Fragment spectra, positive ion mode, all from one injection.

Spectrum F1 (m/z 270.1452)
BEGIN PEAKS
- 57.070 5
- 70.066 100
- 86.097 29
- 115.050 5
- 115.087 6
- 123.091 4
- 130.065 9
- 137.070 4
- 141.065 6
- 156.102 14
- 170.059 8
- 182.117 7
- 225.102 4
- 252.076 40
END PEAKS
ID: Ion formula probably C12H20N3O4+. Confidence 0.51. Elutes at 1.3 min.
Fragment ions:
57.070: C4H9+
70.066: C4H8N+
86.097: C5H12N+
115.050: C4H7N2O2+
115.087: C5H11N2O+
130.065: C9H8N+
141.065: C6H9N2O2+
156.102: C8H14NO2+
182.117: C10H16NO2+ (C2H4N2O2 lost)

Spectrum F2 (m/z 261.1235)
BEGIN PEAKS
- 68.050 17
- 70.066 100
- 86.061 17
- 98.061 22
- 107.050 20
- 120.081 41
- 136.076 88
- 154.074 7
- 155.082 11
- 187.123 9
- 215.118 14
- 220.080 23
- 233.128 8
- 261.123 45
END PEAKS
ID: [M+H]+ of C14H16N2O3; probably cyclo(tyrosyl-prolyl), O=C1NC(Cc2ccc(O)cc2)C(=O)N2CCCC12 or a near isomer. Confidence 0.88. Elutes at 1.3 min.
Possible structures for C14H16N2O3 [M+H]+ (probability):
cyclo(tyrosyl-prolyl), O=C1NC(Cc2ccc(O)cc2)C(=O)N2CCCC12: 0.88
none of these: 0.12
Fragment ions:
68.050: C4H6N+
70.066: C4H8N+
86.061: C4H8NO+
98.061: C5H8NO+
107.050: C7H7O+
120.081: C8H10N+
136.076: C8H10NO+
155.082: C7H11N2O2+
187.123: C12H15N2+ (C2H2O3 lost)
215.118: C13H15N2O+ (CH2O2 lost)
233.128: C13H17N2O2+ (CO lost)
261.123: C14H17N2O3+ (precursor)

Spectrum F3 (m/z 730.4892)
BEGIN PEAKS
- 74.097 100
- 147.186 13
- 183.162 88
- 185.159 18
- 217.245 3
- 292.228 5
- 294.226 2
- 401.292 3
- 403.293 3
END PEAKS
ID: Ranked ion formulas (unconfirmed): C42H68NO9+ (score 0.58, explains 67%). If right, neutral C42H67NO9, [M+H]+. Under C42H68NO9+: fragment formulas: 292.228 C18H30NO2+, 74.097 C4H12N+. Elutes at 1.3 min.

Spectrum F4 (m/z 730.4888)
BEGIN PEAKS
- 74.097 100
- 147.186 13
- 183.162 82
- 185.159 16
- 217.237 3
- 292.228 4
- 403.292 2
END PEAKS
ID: Ranked ion formulas (unconfirmed): C42H68NO9+ (score 0.48, explains 63%). Low-mass fragments fit 74.097 C4H12N+. Elutes at 1.4 min.

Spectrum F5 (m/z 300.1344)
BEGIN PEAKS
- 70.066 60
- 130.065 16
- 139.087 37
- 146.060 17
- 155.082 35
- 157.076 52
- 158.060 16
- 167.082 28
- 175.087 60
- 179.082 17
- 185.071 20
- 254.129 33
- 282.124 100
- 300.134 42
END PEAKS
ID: Tentatively O=C1C2CC3(O)c4ccccc4NC3N2C(=O)C2CCCN12 or a related isomer (C16H17N3O3, [M+H]+). Confidence 0.53. Elutes at 1.4 min.
Possible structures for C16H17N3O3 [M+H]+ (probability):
O=C1C2CC3(O)c4ccccc4NC3N2C(=O)C2CCCN12: 0.53
none of these: 0.47
Fragment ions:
70.066: C4H8N+
130.065: C9H8N+
139.087: C7H11N2O+
146.060: C9H8NO+
155.082: C7H11N2O2+
157.076: C10H9N2+
158.060: C10H8NO+
167.082: C8H11N2O2+
175.087: C10H11N2O+
179.082: C9H11N2O2+
185.071: C11H9N2O+
254.129: C15H16N3O+ (CH2O2 lost)
282.124: C16H16N3O2+ (H2O lost)
300.134: C16H18N3O3+ (precursor)

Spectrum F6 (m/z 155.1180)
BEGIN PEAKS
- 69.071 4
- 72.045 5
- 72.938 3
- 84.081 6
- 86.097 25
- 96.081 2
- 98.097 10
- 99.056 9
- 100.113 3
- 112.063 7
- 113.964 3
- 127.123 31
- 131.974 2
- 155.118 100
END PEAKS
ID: Likely formula C8H14N2O ([M+H]+, ion C8H15N2O+). Confidence 0.75. Elutes at 1.5 min.
Fragment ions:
69.071: C5H9+ (C3H6N2O lost)
72.045: C3H6NO+ (C5H9N lost)
84.081: C5H10N+ (C3H5NO lost)
86.097: C5H12N+ (C3H3NO lost)
96.081: C6H10N+ (C2H5NO lost)
98.097: C6H12N+ (C2H3NO lost)
99.056: C4H7N2O+ (C4H8 lost)
100.113: C6H14N+ (C2HNO lost)
127.123: C7H15N2+ (CO lost)
155.118: C8H15N2O+ (precursor)

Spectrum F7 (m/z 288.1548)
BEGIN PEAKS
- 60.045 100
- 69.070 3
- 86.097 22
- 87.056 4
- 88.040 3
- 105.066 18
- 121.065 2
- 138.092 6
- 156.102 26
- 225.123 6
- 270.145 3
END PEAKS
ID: Ion formula probably C12H22N3O5+. This ion alone may not settle the call. Confidence 0.67. Elutes at 1.5 min.
Fragment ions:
60.045: C2H6NO+
86.097: C5H12N+
105.066: C3H9N2O2+
138.092: C8H12NO+
156.102: C8H14NO2+
225.123: C11H17N2O3+ (CH5NO2 lost)

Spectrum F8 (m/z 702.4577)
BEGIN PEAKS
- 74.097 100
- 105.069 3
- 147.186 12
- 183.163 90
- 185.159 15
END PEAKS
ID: Ranked ion formulas (unconfirmed): C40H64NO9+ (score 0.48, explains 68%). Low-mass fragments fit 74.097 C4H12N+. Elutes at 1.6 min.

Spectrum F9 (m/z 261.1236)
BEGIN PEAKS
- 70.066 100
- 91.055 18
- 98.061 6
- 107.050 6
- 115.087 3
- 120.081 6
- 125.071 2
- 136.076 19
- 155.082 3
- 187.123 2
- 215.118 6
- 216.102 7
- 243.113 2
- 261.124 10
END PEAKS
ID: [M+H]+ of C14H16N2O3; probably cyclo(tyrosyl-prolyl), O=C1NC(Cc2ccc(O)cc2)C(=O)N2CCCC12 or a near isomer. Confidence 0.78. Elutes at 1.6 min.
Possible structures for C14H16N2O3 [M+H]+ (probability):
cyclo(tyrosyl-prolyl), O=C1NC(Cc2ccc(O)cc2)C(=O)N2CCCC12: 0.78
O=C1NC2CCCN(C2=O)C1Cc1ccc(O)cc1: 0.03
none of these: 0.19
Fragment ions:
70.066: C4H8N+
91.055: C7H7+
98.061: C5H8NO+
107.050: C7H7O+
120.081: C8H10N+
136.076: C8H10NO+
215.118: C13H15N2O+ (CH2O2 lost)
216.102: C13H14NO2+ (CH3NO lost)
261.124: C14H17N2O3+ (precursor)

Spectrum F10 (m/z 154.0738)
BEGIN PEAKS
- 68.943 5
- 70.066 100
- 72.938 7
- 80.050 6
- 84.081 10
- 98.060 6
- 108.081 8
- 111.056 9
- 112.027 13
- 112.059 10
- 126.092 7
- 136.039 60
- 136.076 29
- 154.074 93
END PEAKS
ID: Neutral losses: C3H6 to 112.027. Low-mass fragments fit 111.056 C5H7N2O+, 108.081 C7H10N+, 98.060 C5H8NO+, 84.081 C5H10N+, 80.050 C5H6N+. Elutes at 1.6 min.

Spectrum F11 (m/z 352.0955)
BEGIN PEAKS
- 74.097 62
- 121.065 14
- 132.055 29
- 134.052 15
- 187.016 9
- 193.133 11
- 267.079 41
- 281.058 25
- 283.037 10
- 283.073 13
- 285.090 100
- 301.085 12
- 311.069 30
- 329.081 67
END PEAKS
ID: Likely iron adduct ion: FeC14H22N3O4+. Confidence 0.89. Elutes at 1.6 min.

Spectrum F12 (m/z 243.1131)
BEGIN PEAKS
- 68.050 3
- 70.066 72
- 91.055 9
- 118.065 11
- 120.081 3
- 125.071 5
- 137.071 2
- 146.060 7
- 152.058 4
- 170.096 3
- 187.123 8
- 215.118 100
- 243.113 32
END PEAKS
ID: Likely formula C14H14N2O2 ([M+H]+, ion C14H15N2O2+). Confidence 0.81. Elutes at 1.6 min.
Possible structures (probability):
O=C1NC(=Cc2ccccc2)C(=O)N2CCCC12 as [M+H]+: 0.29
O=C1NC(C(O)c2ccccc2)C(=O)N2CCCC12 as [M+H-H2O]+: 0.04
none of these: 0.67
Fragment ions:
70.066: C4H8N+
91.055: C7H7+
118.065: C8H8N+
125.071: C6H9N2O+
146.060: C9H8NO+ (C5H7NO lost)
187.123: C12H15N2+ (C2O2 lost)
215.118: C13H15N2O+ (CO lost)
243.113: C14H15N2O2+ (precursor)

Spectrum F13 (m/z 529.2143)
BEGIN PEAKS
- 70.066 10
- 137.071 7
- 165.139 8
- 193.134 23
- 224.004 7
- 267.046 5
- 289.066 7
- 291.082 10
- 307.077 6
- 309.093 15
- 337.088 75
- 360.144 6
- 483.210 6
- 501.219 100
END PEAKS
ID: Neutral losses: CO to 501.219. Low-mass fragments fit 165.139 C10H17N2+, 137.071 C7H9N2O+. Elutes at 1.6 min.

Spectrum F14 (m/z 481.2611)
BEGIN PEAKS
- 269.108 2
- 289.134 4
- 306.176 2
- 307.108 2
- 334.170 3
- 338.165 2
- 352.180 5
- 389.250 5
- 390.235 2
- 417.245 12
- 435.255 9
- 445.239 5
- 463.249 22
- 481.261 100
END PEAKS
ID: Ion formula probably C20H42NaO11+. This ion alone may not settle the call. Elutes at 1.7 min.

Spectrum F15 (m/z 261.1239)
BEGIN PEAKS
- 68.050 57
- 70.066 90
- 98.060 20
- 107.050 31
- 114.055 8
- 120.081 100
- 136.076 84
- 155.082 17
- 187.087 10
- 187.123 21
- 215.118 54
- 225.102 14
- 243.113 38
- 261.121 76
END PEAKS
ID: Neutral losses: H2O to 243.113, 2 H2O to 225.102, CH2O2 to 215.118, C2H2O3 to 187.123. Low-mass fragments fit 155.082 C7H11N2O2+, 136.076 C8H10NO+, 120.081 C8H10N+, 114.055 C5H8NO2+, 107.050 C7H7O+, 98.060 C5H8NO+. Often a marker: 136.076 (tyrosine immonium), 120.081 (phenylalanine immonium); isomers are possible. Elutes at 1.7 min.

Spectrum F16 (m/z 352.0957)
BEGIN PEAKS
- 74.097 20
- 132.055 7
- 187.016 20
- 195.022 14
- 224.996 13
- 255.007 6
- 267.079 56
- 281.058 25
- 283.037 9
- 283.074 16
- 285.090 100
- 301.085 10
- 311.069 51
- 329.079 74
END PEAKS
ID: Likely iron adduct ion: FeC14H22N3O4+. Confidence 0.89. Elutes at 1.7 min.

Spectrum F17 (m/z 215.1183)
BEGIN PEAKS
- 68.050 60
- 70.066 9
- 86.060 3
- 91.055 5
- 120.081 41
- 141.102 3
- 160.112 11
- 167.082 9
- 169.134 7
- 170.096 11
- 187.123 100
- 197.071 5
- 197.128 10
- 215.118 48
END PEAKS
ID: Ion formula probably C13H15N2O+. Confidence 0.86. Elutes at 1.7 min.
Fragment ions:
68.050: C4H6N+
70.066: C4H8N+
91.055: C7H7+
120.081: C8H10N+ (C5H5NO lost)
160.112: C11H14N+ (C2HNO lost)
170.096: C12H12N+ (CH3NO lost)
187.123: C12H15N2+ (CO lost)
215.118: C13H15N2O+ (precursor)

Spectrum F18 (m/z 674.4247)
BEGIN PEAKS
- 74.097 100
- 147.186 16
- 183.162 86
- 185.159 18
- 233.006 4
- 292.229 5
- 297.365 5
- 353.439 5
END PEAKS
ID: Ranked ion formulas (unconfirmed): C36H61NNaO9+ (score 0.13, explains 59%). Low-mass fragments fit 74.097 C4H12N+. Elutes at 1.7 min.

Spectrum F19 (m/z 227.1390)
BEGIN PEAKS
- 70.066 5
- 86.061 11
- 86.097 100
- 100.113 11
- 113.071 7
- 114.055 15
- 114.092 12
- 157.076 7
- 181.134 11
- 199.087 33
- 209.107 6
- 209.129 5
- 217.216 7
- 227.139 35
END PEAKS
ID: Likely formula C11H18N2O3 ([M+H]+, ion C11H19N2O3+). Confidence 0.81. Elutes at 1.7 min.
Possible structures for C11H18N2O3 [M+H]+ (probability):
cyclo(L-Leu-L-4-Hyp), CC(C)CC1NC(=O)C2CC(O)CN2C1=O: 0.15
CC(C)CC1NC(=O)C2C(O)CCN2C1=O: 0.11
CCC(C)C1NC(=O)C2CC(O)CN2C1=O: 0.06
CCC(C)C1NC(=O)C2C(O)CCN2C1=O: 0.04
CC(C)CC1N=C(O)C2CCC(O)N2C1=O: 0.03
none of these: 0.61
Fragment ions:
70.066: C4H8N+
86.061: C4H8NO+
86.097: C5H12N+
100.113: C6H14N+
113.071: C5H9N2O+
114.055: C5H8NO2+
114.092: C6H12NO+
157.076: C10H9N2+ (CH10O3 lost)
181.134: C10H17N2O+ (CH2O2 lost)
209.129: C11H17N2O2+ (H2O lost)
227.139: C11H19N2O3+ (precursor)

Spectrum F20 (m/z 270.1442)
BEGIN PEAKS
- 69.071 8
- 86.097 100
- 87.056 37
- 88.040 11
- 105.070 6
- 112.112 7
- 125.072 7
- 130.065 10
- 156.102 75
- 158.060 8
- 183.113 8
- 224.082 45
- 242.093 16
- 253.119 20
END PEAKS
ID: Neutral losses: NH3 to 253.119. Low-mass fragments fit 156.102 C8H14NO2+, 125.072 C6H9N2O+, 112.112 C7H14N+, 105.070 C8H9+, 88.040 C3H6NO2+, 87.056 C3H7N2O+, 86.097 C5H12N+. Often a marker: 86.097 (leucine or isoleucine immonium); isomers are possible. Elutes at 1.7 min.

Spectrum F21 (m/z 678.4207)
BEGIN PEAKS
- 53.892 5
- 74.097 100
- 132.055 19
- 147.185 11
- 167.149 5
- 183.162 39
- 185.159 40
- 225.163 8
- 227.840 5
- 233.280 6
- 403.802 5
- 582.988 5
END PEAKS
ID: Low-mass fragments fit 132.055 C7H6N3+, 74.097 C4H12N+. Elutes at 1.8 min.

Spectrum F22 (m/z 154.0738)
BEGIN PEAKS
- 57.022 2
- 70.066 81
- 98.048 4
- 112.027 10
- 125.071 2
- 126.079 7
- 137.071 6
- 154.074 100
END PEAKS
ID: Neutral losses: C3H6 to 112.027. Low-mass fragments fit 137.071 C7H9N2O+. Elutes at 1.8 min.

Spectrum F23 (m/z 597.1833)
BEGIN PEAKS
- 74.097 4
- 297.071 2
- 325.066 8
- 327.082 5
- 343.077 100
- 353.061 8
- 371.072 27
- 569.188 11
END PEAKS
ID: Ranked ion formulas (unconfirmed): C28H29N4O11+ (score 0.12, explains 88%). Elutes at 1.8 min.

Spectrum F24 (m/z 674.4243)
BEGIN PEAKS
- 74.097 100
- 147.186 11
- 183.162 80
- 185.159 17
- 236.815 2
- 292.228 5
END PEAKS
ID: Ranked ion formulas (unconfirmed): C36H61NNaO9+ (score 0.42, explains 67%). Low-mass fragments fit 74.097 C4H12N+. Elutes at 1.8 min.

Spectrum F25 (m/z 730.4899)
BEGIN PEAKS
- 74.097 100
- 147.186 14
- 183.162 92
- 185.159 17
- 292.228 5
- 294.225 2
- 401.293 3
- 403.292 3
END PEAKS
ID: Ranked ion formulas (unconfirmed): C42H68NO9+ (score 0.42, explains 64%). Low-mass fragments fit 74.097 C4H12N+. Elutes at 1.9 min.

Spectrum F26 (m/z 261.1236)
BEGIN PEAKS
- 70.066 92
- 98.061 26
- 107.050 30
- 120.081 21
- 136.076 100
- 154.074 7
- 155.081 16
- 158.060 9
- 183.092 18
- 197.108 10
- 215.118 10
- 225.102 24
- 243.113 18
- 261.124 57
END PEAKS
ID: [M+H]+ of C14H16N2O3; probably cyclo(tyrosyl-prolyl), O=C1NC(Cc2ccc(O)cc2)C(=O)N2CCCC12 or a near isomer. Confidence 0.84. Elutes at 2.0 min.
Possible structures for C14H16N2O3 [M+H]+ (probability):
cyclo(tyrosyl-prolyl), O=C1NC(Cc2ccc(O)cc2)C(=O)N2CCCC12: 0.84
none of these: 0.16
Fragment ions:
70.066: C4H8N+
98.061: C5H8NO+
107.050: C7H7O+
120.081: C8H10N+
136.076: C8H10NO+
155.081: C7H11N2O2+
158.060: C10H8NO+
183.092: C12H11N2+ (C2H6O3 lost)
197.108: C13H13N2+ (CH2O2 + H2O lost)
215.118: C13H15N2O+ (CH2O2 lost)
225.102: C14H13N2O+ (2 H2O lost)
243.113: C14H15N2O2+ (H2O lost)
261.124: C14H17N2O3+ (precursor)

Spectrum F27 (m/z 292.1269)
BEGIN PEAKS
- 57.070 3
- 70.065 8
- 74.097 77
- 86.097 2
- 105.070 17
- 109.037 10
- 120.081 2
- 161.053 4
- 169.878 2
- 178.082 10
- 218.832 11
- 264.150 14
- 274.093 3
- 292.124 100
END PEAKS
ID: Low-mass fragments fit 105.070 C8H9+, 70.065 C4H8N+. Elutes at 2.0 min.

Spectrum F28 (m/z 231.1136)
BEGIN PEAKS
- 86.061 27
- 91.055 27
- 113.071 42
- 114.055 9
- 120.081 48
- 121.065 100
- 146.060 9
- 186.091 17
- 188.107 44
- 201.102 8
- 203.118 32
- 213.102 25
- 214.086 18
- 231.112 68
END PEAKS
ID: Ion formula C13H15N2O2+; adduct and structure open. This scan alone may not settle the call. Confidence 0.93. Elutes at 2.0 min.
Fragment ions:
86.061: C4H8NO+
91.055: C7H7+
113.071: C5H9N2O+
114.055: C5H8NO2+
120.081: C8H10N+
121.065: C8H9O+
146.060: C9H8NO+ (C4H7NO lost)
186.091: C12H12NO+ (CH3NO lost)
188.107: C12H14NO+ (HNCO lost)
201.102: C12H13N2O+ (CH2O lost)
203.118: C12H15N2O+ (CO lost)
213.102: C13H13N2O+ (H2O lost)
214.086: C13H12NO2+ (NH3 lost)
231.112: C13H15N2O2+ (precursor)

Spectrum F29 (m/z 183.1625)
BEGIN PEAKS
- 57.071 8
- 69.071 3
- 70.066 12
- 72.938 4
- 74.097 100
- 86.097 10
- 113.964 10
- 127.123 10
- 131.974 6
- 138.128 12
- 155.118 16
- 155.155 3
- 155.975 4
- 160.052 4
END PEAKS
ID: Low-mass fragments fit 138.128 C9H16N+, 127.123 C7H15N2+, 86.097 C5H12N+, 74.097 C4H12N+. Elutes at 2.0 min.

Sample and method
Organism: Bacillus subtilis
Study design: Bacillus subtilis was exposed to the antibiotics sulfamethoxazole and sulfadimethoxine and the pesticide asulam to look for biotransformation products. Chemical proportionality analysis was used to link parent compounds to their metabolites. Controls without xenobiotic were run alongside.
Treatment: sulfadimethoxine
Study: ChemProp2-Xenobiotic Metabolism
Keywords: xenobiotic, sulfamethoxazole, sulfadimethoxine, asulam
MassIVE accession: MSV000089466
